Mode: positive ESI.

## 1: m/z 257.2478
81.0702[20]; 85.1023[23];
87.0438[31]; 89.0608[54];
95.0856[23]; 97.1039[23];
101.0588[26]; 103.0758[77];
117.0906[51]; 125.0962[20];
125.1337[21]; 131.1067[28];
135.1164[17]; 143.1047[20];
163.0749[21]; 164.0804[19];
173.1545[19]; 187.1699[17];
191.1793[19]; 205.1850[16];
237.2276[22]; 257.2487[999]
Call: [M+H]+ of C16H32O2; probably Palmitic acid, CCCCCCCCCCCCCCCC(=O)O or a near isomer. Class: Fatty Acyls. (p = 0.80). Elutes at 464 s.
Ranked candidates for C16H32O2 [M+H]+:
Palmitic acid, CCCCCCCCCCCCCCCC(=O)O 0.45
Methyl pentadecanoate, CCCCCCCCCCCCCCC(=O)OC 0.08
8,12-dimethyltetradecanoic acid, CCC(C)CCCC(C)CCCCCCC(=O)O 0.04
none of these 0.43
Annotated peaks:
257.2487 C16H33O2+ precursor
191.1793 C14H23+
187.1699 C11H23O2+
173.1545 C10H21O2+
135.1164 C10H15+
131.1067 C7H15O2+
125.1337 C9H17+
125.0962 C8H13O+
117.0906 C6H13O2+
103.0758 C5H11O2+
101.0588 C5H9O2+
95.0856 C7H11+
87.0438 C4H7O2+
85.1023 C6H13+
81.0702 C6H9+

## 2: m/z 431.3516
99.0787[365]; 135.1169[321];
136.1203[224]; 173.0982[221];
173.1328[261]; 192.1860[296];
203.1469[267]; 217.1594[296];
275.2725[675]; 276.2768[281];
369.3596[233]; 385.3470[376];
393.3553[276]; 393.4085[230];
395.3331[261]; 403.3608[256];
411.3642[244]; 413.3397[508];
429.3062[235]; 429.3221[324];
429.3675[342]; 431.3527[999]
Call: Tentative composition C28H47O3+. Elutes at 455 s.

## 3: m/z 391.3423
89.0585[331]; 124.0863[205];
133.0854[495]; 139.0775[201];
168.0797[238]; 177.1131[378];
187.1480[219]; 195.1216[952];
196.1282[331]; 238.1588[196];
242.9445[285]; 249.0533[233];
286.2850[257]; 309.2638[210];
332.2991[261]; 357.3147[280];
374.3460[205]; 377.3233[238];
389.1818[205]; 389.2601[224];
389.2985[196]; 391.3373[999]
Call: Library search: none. Candidate ion formulas, none certain: C22H47O5+, score 0.28. Low-mass fragments fit 89.0585 C4H9O2+. Elutes at 456 s.

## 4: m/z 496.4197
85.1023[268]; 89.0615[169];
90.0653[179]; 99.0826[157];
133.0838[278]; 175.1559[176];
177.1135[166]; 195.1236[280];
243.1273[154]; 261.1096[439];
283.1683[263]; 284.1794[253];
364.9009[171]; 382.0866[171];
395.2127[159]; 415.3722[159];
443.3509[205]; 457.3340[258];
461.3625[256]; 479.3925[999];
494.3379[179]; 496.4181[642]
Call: Tentative composition C26H58NO7+. This scan alone may not settle the call. Elutes at 455 s.

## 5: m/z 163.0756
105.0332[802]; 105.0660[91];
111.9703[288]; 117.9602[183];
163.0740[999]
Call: Likely formula C10H10O2 ([M+H]+, ion C10H11O2+). (p = 0.83). Elutes at 457 s.
Ranked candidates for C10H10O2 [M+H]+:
[6-(2-methoxyethenyl)cyclohexa-2,4-dien-1-ylidene]methanone, COC=CC1C=CC=CC1=C=O 0.26
Benzoylacetone, CC(=O)CC(=O)c1ccccc1 0.20
Allyl benzoate, C=CCOC(=O)c1ccccc1 0.06
none of these 0.48
Annotated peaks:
163.0740 C10H11O2+ precursor
105.0332 C7H5O+

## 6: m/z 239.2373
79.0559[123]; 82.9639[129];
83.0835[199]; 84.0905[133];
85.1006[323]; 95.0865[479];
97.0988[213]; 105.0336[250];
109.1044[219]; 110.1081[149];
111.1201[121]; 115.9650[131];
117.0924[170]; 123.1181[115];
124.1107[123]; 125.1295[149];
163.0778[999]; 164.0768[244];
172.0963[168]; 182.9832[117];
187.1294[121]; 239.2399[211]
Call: Tentative composition C16H31O+. Some main peaks are unassigned, so the spectrum may be mixed. Elutes at 467 s.

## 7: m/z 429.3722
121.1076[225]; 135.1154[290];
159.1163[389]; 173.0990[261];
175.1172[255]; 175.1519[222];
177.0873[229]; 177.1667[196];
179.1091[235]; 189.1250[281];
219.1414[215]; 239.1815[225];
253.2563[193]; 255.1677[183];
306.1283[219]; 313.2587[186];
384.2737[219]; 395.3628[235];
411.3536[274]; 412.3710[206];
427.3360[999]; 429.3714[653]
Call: Tentative composition C29H49O2+. This scan alone may not settle the call. Some main peaks are unassigned, so the spectrum may be mixed. Elutes at 463 s.

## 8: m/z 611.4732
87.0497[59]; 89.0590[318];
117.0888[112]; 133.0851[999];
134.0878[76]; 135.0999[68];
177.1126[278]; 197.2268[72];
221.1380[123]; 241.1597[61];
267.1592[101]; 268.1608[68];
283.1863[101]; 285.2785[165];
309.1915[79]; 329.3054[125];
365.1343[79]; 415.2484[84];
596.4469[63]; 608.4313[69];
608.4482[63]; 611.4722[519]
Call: Likely formula C32H66O10 ([M+H]+, ion C32H67O10+). Class: Organooxygen compounds. (p = 0.74). Elutes at 444 s.
Ranked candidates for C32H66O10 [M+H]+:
CCCCCCCCCCCCCCOCCOCCOCCOCCOCCOCCOCCOCCOCCO 0.38
CC(C)(C)OCCCCCCCCCCCCOCCOCCOCCOCCOCCOCCOCCOCCO 0.09
CCCCCCCCCCCCOCCCCOCCOCCOCCOCCOCCOCCOCCOCCO 0.05
none of these 0.48
Annotated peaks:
611.4722 C32H67O10+ precursor
329.3054 C20H41O3+
309.1915 C14H29O7+
285.2785 C18H37O2+
267.1592 C15H23O4+
241.1597 C17H21O+
221.1380 C10H21O5+
197.2268 C14H29+
177.1126 C8H17O4+
133.0851 C6H13O3+
89.0590 C4H9O2+

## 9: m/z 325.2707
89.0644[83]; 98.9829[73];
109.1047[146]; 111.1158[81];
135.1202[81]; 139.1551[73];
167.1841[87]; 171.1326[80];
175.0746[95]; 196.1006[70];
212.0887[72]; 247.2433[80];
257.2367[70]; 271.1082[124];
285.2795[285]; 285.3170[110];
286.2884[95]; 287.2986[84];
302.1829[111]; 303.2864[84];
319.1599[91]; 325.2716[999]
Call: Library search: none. No confident formula. Low-mass fragments fit 111.1158 C8H15+. Elutes at 452 s.

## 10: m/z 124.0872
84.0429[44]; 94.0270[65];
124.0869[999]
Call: Tentative composition C6H10N3+. This scan alone may not settle the call. Elutes at 459 s.

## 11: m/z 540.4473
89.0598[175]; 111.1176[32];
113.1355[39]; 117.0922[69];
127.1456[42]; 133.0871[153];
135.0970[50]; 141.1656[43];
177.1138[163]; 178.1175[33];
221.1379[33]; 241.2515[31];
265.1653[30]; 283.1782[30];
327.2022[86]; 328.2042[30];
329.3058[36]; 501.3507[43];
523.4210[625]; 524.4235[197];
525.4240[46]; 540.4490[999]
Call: Tentative composition C28H62NO8+. This ion alone may not settle the call. (p = 0.86). Elutes at 448 s.
Annotated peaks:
540.4490 C28H62NO8+ precursor
523.4210 C28H59O8+
327.2022 C14H31O8+
265.1653 C12H25O6+
241.2515 C16H33O+
117.0922 C6H13O2+
111.1176 C8H15+

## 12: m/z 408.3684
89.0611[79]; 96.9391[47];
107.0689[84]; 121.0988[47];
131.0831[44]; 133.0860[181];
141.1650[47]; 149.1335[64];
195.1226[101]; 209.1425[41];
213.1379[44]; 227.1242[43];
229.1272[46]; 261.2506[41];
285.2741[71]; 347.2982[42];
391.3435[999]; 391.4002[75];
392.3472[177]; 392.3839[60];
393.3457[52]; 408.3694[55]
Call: Tentatively 2-[2-[2-(2-tetradecoxyethoxy)ethoxy]ethoxy]ethanol, CCCCCCCCCCCCCCOCCOCCOCCOCCO or a related isomer (C22H46O5, [M+NH4]+). Class: Organooxygen compounds. This scan alone may not settle the call. (p = 0.56). Elutes at 455 s.
Ranked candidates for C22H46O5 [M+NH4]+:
2-[2-[2-(2-tetradecoxyethoxy)ethoxy]ethoxy]ethanol, CCCCCCCCCCCCCCOCCOCCOCCOCCO 0.56
none of these 0.44
Annotated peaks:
408.3694 C22H50NO5+ precursor
391.3435 C22H47O5+
195.1226 C8H19O5+
149.1335 C11H17+
141.1650 C10H21+
107.0689 C4H11O3+

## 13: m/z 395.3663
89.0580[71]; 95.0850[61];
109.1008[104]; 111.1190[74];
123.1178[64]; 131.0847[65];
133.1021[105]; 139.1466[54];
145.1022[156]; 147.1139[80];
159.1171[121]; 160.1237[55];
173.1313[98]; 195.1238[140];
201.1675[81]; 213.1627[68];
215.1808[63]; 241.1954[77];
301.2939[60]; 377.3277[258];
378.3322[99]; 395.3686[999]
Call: Tentative composition C29H47+. This scan alone may not settle the call. Elutes at 434 s.

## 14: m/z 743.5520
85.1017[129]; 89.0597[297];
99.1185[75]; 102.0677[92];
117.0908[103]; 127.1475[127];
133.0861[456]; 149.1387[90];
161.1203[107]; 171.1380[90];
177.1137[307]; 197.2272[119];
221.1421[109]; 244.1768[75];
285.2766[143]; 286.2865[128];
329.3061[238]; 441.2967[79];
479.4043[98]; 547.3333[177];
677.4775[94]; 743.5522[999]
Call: Likely formula C38H78O13 ([M+H]+, ion C38H79O13+). Class: Organooxygen compounds. (p = 0.74). Elutes at 440 s.
Ranked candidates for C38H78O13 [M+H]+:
CCCCCCCCCCCCCCOCCOCCOCCOCCOCCOCCOCCOCCOCCOCCOCCOCCO 0.38
CCCCCCCOCCOCCOCCOCCOCCOCCOCCOCCOCCOCCOCCOCCOCCCCCCC 0.06
CCCCCCCCOCCOCCOCCOCCOCCOCCOCCOCCOCCOCCOCCOCCOCCCCCC 0.06
CCCCCCCCCCCCCCCCOCCOCCOCCOCCOCC(O)COCC(O)COCCOCCOCCOCCO 0.04
CCCCCCCCCCOCCOCCOCCOCCOCCOCCOCCOCCOCCOCCOCCOCCOCCCC 0.04
none of these 0.42
Annotated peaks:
743.5522 C38H79O13+ precursor
547.3333 C24H51O13+
329.3061 C20H41O3+
285.2766 C18H37O2+
197.2272 C14H29+
177.1137 C8H17O4+
171.1380 C10H19O2+
133.0861 C6H13O3+
127.1475 C9H19+
117.0908 C6H13O2+
89.0597 C4H9O2+
85.1017 C6H13+

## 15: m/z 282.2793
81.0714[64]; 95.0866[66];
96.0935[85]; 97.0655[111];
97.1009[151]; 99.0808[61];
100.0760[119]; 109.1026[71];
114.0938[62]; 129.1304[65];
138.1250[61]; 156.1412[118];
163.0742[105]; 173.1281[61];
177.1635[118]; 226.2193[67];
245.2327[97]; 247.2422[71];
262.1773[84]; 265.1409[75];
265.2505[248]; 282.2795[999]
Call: Composition C18H36NO+; not identified further. Elutes at 443 s.

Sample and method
Sample origin: Homo sapiens
MS platform: maXis (Bruker Daltonics maXis series)
Preparation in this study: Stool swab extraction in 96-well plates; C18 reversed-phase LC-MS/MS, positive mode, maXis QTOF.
Sample: material: human stool
Study: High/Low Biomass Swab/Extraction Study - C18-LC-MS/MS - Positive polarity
